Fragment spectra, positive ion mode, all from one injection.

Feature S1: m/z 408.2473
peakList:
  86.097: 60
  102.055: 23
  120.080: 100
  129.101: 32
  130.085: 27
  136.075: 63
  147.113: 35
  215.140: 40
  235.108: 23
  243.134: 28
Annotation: Likely formula C21H33N3O5 ([M+H]+, ion C21H34N3O5+). This scan alone may not settle the call. Eluted at 3.4 min.

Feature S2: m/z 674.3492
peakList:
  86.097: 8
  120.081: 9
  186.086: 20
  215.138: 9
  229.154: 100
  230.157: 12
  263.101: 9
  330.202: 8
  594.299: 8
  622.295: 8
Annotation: Tentative composition C32H48N7O9+. Another ion of the same compound would help confirm this. Eluted at 3.4 min.

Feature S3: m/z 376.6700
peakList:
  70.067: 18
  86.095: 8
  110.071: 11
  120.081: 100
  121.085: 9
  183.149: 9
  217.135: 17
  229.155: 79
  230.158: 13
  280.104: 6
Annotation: Low-mass fragments fit 110.071 C5H8N3+. Eluted at 3.4 min.

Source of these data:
Organism: Mus musculus
Instrument: impact
Preparation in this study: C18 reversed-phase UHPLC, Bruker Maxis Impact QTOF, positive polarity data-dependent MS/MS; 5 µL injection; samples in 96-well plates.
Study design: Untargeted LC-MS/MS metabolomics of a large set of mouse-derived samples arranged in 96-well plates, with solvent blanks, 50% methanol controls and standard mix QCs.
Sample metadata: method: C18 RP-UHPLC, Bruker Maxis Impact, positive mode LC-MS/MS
Keywords: GNPS, Metabolomics, mus musculus
